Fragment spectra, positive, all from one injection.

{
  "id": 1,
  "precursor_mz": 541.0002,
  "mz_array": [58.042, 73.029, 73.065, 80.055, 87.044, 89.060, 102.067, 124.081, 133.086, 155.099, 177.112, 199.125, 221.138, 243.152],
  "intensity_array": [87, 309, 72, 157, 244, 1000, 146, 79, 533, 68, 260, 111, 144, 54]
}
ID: Likely multiply charged ion. Another ion of the same compound would help confirm this. (p = 0.90) The spectrum may be mixed. Retention 9.8 min. CE 30.

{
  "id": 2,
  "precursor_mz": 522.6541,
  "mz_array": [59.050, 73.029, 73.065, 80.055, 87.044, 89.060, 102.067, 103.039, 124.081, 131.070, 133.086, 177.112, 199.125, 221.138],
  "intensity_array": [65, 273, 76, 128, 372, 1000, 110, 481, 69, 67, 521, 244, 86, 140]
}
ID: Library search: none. Formula: undetermined. Small ions: 131.070 C6H11O3+, 103.039 C4H7O3+, 89.060 C4H9O2+, 87.044 C4H7O2+, 73.065 C4H9O+, 73.029 C3H5O2+, 59.050 C3H7O+. Possible markers: 89.060 (polyethylene glycol unit). The spectrum may be mixed. Retention 9.8 min. CE 30.

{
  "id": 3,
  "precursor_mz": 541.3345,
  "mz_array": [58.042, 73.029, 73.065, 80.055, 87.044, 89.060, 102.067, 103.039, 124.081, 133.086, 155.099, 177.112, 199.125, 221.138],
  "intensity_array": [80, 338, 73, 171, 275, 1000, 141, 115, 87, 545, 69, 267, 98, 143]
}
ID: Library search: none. Formula: undetermined. Small ions: 103.039 C4H7O3+, 89.060 C4H9O2+, 87.044 C4H7O2+, 73.065 C4H9O+, 73.029 C3H5O2+. Possible markers: 89.060 (polyethylene glycol unit). The spectrum may be mixed. Retention 9.8 min. CE 30.

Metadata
Acquired on: Thermo Scientific Q Exactive Plus
